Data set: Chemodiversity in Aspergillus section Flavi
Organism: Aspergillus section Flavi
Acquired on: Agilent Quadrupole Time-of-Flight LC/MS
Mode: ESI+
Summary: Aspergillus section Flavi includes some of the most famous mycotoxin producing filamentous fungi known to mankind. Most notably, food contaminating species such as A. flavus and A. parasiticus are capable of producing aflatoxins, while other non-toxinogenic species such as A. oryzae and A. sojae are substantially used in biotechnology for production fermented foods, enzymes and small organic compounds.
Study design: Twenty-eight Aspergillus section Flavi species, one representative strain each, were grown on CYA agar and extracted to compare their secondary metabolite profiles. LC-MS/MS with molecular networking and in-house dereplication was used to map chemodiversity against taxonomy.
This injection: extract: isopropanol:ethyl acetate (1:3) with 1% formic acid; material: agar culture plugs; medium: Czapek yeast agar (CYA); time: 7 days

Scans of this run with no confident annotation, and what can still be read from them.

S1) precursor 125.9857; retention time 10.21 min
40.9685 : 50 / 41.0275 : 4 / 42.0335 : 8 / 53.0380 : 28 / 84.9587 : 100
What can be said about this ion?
Likely inorganic or metal-containing ion.

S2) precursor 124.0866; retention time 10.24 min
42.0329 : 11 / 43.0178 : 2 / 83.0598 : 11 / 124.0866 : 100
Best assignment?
The ion is C6H10N3+. A better scan would help confirm this.

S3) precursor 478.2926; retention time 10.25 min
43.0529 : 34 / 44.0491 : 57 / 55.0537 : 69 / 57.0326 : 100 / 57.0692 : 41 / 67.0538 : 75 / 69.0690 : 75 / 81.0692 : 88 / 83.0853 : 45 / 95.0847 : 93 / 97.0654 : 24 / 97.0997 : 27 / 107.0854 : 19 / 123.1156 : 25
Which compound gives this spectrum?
Peaks explained: 95.0847 C7H11+, 81.0692 C6H9+, 69.0690 C5H9+, 67.0538 C5H7+, 57.0326 C3H5O+, 55.0537 C4H7+. Ion C23H45NO7P+, likely [M+H]+ of C23H44NO7P; structure open.

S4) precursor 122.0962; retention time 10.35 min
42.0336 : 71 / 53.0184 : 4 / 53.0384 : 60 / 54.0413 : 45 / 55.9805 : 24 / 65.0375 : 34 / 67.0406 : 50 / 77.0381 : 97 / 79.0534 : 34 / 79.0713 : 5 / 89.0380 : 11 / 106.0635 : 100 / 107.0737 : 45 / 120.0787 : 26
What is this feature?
The ion is C8H12N+. Likely class: Pyridines and derivatives. A better scan would help confirm this.

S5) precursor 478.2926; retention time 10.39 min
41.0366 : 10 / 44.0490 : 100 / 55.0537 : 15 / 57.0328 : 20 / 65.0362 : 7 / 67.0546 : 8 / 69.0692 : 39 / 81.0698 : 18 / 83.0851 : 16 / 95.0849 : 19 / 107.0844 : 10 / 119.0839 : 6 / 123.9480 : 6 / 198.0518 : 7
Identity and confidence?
Fragment formulas: 69.0692 C5H9+, 57.0328 C3H5O+, 44.0490 C2H6N+. Ion C23H45NO7P+, likely [M+H]+ of C23H44NO7P; structure open. Likely class: Glycerophospholipids.

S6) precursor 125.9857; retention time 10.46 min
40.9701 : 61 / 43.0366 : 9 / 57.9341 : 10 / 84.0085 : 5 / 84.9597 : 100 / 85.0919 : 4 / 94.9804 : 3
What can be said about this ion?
Likely inorganic or metal-containing ion. A better scan would help confirm this.

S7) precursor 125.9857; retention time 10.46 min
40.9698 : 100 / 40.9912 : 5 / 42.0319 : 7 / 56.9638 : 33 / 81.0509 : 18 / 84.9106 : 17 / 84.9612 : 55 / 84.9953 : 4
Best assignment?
Likely inorganic or metal-containing ion.

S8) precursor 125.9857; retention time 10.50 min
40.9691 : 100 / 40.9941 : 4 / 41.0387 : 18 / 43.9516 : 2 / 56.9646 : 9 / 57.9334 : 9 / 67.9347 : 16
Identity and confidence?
Likely inorganic or metal-containing ion.

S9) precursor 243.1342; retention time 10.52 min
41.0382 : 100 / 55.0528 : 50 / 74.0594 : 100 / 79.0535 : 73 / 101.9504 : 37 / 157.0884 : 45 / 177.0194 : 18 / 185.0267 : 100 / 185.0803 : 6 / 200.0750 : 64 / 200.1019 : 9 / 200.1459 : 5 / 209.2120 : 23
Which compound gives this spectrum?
By mass alone: 79.0535 C6H7+, 74.0594 C3H8NO+, 41.0382 C3H5+.

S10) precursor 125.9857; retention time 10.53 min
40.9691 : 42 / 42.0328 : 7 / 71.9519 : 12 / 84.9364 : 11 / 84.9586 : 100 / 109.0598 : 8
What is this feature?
Likely inorganic or metal-containing ion.

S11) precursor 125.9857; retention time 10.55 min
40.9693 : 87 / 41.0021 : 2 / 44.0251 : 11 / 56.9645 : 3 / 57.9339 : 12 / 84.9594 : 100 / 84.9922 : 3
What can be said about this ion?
Likely inorganic or metal-containing ion. A better scan would help confirm this.

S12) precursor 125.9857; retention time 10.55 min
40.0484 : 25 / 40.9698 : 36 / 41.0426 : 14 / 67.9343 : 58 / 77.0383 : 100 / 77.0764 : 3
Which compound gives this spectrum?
Likely inorganic or metal-containing ion. A better scan would help confirm this.

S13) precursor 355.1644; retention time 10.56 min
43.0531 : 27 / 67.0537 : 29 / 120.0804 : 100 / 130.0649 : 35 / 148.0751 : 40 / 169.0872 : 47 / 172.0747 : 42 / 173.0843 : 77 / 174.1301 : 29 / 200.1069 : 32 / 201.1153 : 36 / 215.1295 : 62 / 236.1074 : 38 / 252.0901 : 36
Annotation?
Assigned ions: 172.0747 C11H10NO+, 120.0804 C8H10N+. Ion C20H23N2O4+, likely [M+H]+ of C20H22N2O4; structure open.

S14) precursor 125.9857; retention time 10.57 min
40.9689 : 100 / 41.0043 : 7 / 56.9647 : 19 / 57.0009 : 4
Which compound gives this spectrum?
Likely inorganic or metal-containing ion.

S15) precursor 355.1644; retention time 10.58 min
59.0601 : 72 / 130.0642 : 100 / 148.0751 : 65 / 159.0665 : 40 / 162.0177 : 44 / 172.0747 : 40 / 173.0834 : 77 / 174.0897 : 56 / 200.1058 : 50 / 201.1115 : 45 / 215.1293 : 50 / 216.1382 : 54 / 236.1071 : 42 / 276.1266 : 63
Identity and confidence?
Assigned ions: 216.1382 C14H18NO+, 148.0751 C9H10NO+, 130.0642 C9H8N+, 59.0601 C2H7N2+. Tentative composition C20H23N2O4+.
Possible structures for C20H22N2O4 [M+H]+ (probability): CN1C(=O)COCC1C(O)c1ccc(NC(=O)Cc2ccccc2)cc1 (0.15) | O=C(CCc1ccccc1)Nc1ccc(C2OCC(=O)NC2CO)cc1 (0.09) | O=C1OCC2(OCC(Nc3ccccc3)C2O)N1CCc1ccccc1 (0.05) | other (0.71)

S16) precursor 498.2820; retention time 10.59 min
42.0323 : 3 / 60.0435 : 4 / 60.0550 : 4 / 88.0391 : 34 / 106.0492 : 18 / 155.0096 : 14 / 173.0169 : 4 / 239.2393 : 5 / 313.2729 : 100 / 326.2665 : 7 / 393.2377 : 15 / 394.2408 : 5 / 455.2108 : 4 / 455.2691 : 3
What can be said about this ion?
Fragments: 393.2377 C19H38O6P+, 313.2729 C19H37O3+, 106.0492 C3H8NO3+, 88.0391 C3H6NO2+. Tentatively the lipid LPS 16:0 (C22H44NO9P, [M+H]+).

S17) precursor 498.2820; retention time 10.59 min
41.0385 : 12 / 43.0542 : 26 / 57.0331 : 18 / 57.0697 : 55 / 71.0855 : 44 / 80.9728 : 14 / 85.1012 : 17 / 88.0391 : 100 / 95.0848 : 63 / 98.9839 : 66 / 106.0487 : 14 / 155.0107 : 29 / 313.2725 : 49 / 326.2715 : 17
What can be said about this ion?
Assigned ions: 98.9839 H4O4P+, 88.0391 C3H6NO2+. Tentatively the lipid LPS 16:0 (C22H44NO9P, [M+H]+).

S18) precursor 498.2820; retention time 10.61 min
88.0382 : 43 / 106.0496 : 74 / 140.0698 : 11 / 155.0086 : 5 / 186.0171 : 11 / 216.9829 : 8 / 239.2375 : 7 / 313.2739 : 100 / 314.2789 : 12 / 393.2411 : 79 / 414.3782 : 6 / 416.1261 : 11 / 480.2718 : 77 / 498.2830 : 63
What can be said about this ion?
Tentatively the lipid LPS 16:0 (C22H44NO9P, [M+H]+). A better scan would help confirm this.

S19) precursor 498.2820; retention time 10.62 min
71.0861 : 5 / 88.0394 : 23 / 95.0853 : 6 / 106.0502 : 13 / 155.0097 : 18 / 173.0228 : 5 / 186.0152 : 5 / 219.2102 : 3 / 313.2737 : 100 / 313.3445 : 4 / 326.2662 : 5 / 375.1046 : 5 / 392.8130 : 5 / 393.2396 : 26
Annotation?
Fragments: 393.2396 C19H38O6P+, 313.2737 C19H37O3+, 88.0394 C3H6NO2+. Tentatively the lipid LPS 16:0 (C22H44NO9P, [M+H]+).

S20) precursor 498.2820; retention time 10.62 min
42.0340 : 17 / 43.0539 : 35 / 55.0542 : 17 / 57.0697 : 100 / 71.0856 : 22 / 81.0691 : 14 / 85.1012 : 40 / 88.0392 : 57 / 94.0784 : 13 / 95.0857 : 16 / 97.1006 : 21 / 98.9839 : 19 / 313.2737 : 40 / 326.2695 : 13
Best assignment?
Main product ions: 313.2737 C19H37O3+, 88.0392 C3H6NO2+, 57.0697 C4H9+. Tentatively the lipid LPS 16:0 (C22H44NO9P, [M+H]+).

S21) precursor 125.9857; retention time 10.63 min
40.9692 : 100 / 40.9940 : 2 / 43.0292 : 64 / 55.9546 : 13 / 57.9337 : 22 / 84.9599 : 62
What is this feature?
Likely inorganic or metal-containing ion. A better scan would help confirm this.

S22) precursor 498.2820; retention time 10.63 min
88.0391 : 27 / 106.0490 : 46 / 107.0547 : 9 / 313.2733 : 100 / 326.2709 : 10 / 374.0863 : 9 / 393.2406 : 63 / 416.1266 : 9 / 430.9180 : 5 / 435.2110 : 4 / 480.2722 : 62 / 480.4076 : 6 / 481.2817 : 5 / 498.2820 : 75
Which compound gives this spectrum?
Fragments: 480.2722 C22H43NO8P+, 393.2406 C19H38O6P+, 313.2733 C19H37O3+, 106.0490 C3H8NO3+, 88.0391 C3H6NO2+. Tentatively the lipid LPS 16:0 (C22H44NO9P, [M+H]+).

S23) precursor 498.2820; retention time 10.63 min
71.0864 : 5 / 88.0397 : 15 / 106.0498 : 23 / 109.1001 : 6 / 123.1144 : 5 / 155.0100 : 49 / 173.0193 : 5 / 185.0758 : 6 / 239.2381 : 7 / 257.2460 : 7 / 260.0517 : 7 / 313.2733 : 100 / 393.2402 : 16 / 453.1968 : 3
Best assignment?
Fragment formulas: 313.2733 C19H37O3+, 155.0100 C3H8O5P+, 106.0498 C3H8NO3+. Probably LPS 16:0, C22H44NO9P, as [M+H]+.

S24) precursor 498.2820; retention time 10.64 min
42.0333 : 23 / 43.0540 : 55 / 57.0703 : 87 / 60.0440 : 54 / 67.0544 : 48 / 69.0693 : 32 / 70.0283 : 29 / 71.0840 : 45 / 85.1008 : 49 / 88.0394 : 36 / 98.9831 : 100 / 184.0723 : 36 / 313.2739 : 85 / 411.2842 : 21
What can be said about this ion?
Peaks explained: 98.9831 H4O4P+, 57.0703 C4H9+. Tentatively the lipid LPS 16:0 (C22H44NO9P, [M+H]+).

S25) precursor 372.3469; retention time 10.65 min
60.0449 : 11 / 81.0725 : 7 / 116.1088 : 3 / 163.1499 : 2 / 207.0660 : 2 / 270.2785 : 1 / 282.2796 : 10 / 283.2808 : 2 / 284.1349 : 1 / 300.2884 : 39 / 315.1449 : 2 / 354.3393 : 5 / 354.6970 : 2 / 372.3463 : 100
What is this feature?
Ion C22H46NO3+, likely [M+H]+ of C22H45NO3; structure open. A better scan would help confirm this.

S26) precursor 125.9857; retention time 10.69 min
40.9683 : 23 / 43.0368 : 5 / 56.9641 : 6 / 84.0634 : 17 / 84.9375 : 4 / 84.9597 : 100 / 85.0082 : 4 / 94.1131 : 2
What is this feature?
Likely inorganic or metal-containing ion.

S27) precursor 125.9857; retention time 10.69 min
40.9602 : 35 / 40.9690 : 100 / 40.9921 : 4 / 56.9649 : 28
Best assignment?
Likely inorganic or metal-containing ion.

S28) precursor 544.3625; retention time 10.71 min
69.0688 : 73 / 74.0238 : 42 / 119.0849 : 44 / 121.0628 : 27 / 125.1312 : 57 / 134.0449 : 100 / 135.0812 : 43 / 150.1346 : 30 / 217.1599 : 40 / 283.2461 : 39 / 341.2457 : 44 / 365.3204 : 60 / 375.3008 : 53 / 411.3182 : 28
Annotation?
Tentative composition C32H50NO6+.

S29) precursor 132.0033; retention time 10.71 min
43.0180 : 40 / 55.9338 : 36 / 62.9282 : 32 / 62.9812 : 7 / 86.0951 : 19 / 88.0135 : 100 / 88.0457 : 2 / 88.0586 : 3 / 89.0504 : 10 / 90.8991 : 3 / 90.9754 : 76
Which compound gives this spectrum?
Likely inorganic or metal-containing ion. A better scan would help confirm this.
